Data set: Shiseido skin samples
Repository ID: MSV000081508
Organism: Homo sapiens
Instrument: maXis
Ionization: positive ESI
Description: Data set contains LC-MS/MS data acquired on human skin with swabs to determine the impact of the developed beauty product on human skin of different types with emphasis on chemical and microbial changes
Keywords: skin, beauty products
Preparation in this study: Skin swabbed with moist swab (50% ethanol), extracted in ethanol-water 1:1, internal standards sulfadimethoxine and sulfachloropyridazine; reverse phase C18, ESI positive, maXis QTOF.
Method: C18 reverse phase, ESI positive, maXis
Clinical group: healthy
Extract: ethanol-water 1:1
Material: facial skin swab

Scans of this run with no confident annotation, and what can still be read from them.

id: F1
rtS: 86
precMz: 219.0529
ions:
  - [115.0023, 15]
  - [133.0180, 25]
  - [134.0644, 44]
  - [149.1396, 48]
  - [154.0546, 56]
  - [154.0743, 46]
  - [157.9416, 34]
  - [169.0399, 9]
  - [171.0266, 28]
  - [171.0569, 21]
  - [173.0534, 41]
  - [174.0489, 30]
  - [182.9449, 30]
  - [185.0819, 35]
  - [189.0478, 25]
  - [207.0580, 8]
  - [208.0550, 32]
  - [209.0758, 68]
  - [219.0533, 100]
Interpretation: Probably not a sample metabolite as such: calcium adduct ion, CaC7H15O5+. A better scan would help confirm this.

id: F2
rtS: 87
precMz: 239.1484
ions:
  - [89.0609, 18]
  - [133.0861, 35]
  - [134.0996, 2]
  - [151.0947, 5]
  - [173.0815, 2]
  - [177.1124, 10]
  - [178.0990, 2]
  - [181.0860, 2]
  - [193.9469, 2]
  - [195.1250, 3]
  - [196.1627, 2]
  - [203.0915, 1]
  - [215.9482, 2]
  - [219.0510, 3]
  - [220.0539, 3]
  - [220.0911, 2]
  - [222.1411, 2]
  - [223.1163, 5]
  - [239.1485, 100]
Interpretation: [M+H]+ of C10H22O6, probably pentaethylene glycol, OCCOCCOCCOCCOCCO. Class: Organooxygen compounds.
Peak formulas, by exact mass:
- 239.1485 C10H23O6+ precursor
- 223.1163 C9H19O6+
- 195.1250 C8H19O5+
- 177.1124 C8H17O4+
- 173.0815 C8H13O4+
- 133.0861 C6H13O3+
- 89.0609 C4H9O2+
Chance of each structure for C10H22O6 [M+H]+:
- pentaethylene glycol, OCCOCCOCCOCCOCCO 0.84
- not listed 0.16

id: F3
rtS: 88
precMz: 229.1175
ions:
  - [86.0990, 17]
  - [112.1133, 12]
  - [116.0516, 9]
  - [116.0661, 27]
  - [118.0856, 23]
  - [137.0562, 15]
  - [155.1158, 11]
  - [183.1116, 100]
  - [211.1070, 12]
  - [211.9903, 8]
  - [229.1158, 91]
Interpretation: [M+H]+ of C10H16N2O4; a weak lead is Pyroglutamylvaline, CC(C)C(NC(=O)C1CCC(=O)N1)C(=O)O or something close to it. Class: Carboxylic acids and derivatives.
Peak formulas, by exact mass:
- 229.1158 C10H17N2O4+ precursor
- 211.1070 C10H15N2O3+
- 183.1116 C9H15N2O2+
- 137.0562 C3H9N2O4+
- 118.0856 C5H12NO2+
- 112.1133 C7H14N+
Chance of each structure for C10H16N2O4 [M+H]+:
- Pyroglutamylvaline, CC(C)C(NC(=O)C1CCC(=O)N1)C(=O)O 0.30
- 3-(3,6-dioxo-5-propan-2-ylpiperazin-2-yl)propanoic acid, CC(C)C1NC(=O)C(CCC(=O)O)NC1=O 0.11
- not listed 0.59

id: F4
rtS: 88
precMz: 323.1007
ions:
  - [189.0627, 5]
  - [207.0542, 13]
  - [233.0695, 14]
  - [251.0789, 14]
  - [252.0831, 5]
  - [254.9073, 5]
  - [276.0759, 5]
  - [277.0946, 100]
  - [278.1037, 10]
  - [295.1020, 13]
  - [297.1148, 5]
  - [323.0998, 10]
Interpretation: Ion formula probably C18H15N2O4+. A better scan would help confirm this.
Peak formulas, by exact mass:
- 323.0998 C18H15N2O4+ precursor
- 277.0946 C17H13N2O2+
- 251.0789 C15H11N2O2+
- 233.0695 C15H9N2O+
- 207.0542 C13H7N2O+

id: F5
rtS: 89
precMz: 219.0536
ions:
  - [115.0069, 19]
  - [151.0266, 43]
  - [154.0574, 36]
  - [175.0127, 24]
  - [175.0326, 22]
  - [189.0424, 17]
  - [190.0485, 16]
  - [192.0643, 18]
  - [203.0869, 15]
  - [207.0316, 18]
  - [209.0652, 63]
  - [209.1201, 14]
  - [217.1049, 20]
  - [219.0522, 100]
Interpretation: Probably not a sample metabolite as such: calcium adduct ion, CaC7H15O5+. A better scan would help confirm this.

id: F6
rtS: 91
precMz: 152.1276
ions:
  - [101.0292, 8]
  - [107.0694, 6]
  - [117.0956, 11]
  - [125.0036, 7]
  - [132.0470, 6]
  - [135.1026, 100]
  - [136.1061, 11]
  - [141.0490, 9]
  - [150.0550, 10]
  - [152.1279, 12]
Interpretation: Ion C6H18NO3+, likely [M+NH4]+ of C6H14O3; structure open. A better scan would help confirm this.
Peak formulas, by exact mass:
- 152.1279 C6H18NO3+ precursor
- 135.1026 C6H15O3+
- 107.0694 C4H11O3+
Chance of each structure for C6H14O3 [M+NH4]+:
- 1,1'-oxydi-2-propanol, CC(O)COCC(C)O 0.12
- 2-(2-Ethoxyethoxy)ethanol, CCOCCOCCO 0.09
- not listed 0.79

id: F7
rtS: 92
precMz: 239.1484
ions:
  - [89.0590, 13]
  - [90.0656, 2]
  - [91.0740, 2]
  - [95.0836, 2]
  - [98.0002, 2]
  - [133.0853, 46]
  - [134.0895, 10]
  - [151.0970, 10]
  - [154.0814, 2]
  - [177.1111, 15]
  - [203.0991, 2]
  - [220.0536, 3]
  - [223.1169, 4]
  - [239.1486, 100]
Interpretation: [M+H]+ of C10H22O6, probably pentaethylene glycol, OCCOCCOCCOCCOCCO. Class: Organooxygen compounds.
Peak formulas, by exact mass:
- 239.1486 C10H23O6+ precursor
- 223.1169 C9H19O6+
- 177.1111 C8H17O4+
- 151.0970 C6H15O4+
- 133.0853 C6H13O3+
- 91.0740 C4H11O2+
- 89.0590 C4H9O2+
Chance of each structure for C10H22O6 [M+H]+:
- pentaethylene glycol, OCCOCCOCCOCCOCCO 0.86
- not listed 0.14

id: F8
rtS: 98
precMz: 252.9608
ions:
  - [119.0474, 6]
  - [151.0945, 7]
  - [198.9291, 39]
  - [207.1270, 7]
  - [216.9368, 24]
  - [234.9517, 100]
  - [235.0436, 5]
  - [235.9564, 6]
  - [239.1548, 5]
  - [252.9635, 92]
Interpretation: Likely inorganic or metal-containing ion.

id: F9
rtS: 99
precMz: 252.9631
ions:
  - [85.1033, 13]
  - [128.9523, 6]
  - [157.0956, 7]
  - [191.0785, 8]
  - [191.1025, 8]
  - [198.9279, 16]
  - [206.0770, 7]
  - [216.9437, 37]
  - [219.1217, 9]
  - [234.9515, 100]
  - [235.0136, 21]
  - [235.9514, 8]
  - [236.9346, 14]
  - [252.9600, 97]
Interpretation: Likely inorganic or metal-containing ion.

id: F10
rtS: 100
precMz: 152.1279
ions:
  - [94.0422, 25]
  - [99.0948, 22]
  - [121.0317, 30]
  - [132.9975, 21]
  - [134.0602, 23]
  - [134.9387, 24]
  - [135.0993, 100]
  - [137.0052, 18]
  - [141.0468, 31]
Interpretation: Ion formula probably C6H18NO3+. A better scan would help confirm this. Some main peaks are unassigned, so the spectrum may be mixed.

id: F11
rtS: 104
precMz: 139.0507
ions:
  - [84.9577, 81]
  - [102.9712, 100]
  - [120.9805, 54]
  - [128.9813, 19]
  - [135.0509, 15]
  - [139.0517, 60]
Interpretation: Likely inorganic or metal-containing ion. A better scan would help confirm this.

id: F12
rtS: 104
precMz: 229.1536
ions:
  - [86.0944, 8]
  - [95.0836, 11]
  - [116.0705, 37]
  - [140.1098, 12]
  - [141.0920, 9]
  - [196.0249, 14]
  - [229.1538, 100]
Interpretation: Ion C11H21N2O3+, likely [M+H]+ of C11H20N2O3; structure open. Class: Carboxylic acids and derivatives. A better scan would help confirm this.
Peak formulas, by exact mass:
- 229.1538 C11H21N2O3+ precursor
- 141.0920 C8H13O2+
- 116.0705 C5H10NO2+

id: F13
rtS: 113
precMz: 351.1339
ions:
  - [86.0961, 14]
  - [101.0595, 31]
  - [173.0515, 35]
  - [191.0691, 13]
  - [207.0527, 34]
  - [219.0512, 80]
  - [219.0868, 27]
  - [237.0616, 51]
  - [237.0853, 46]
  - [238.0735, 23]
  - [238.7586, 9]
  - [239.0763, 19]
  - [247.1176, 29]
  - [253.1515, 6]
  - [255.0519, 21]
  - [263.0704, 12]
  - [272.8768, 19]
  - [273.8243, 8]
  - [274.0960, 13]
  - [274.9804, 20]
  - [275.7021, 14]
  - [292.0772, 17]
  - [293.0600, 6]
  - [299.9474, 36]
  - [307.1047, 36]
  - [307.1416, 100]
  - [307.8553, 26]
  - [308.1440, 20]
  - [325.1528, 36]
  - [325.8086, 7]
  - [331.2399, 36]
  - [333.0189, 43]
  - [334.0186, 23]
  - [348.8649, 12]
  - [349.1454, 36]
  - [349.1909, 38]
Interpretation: Precursor loses CO2 to 307.1416. Low-mass fragments fit 86.0961 C5H12N+. Formula: undetermined. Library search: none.

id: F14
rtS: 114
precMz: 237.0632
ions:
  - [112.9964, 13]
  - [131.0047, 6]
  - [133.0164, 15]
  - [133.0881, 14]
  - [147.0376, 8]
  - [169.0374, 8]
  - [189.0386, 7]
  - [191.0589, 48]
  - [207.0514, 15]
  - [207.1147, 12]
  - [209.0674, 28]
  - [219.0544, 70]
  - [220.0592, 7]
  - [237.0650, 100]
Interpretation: Ion formula probably C14H9N2O2+. A better scan would help confirm this.
Peak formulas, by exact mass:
- 237.0650 C14H9N2O2+ precursor
- 191.0589 C13H7N2+

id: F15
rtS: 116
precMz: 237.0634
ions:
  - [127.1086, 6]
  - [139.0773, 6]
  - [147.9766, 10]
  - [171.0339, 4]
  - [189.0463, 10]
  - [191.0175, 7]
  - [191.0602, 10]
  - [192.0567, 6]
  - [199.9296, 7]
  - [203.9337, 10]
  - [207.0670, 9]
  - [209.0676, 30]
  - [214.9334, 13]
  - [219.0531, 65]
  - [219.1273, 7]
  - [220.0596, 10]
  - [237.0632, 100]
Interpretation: Ion formula probably C14H9N2O2+. A better scan would help confirm this.
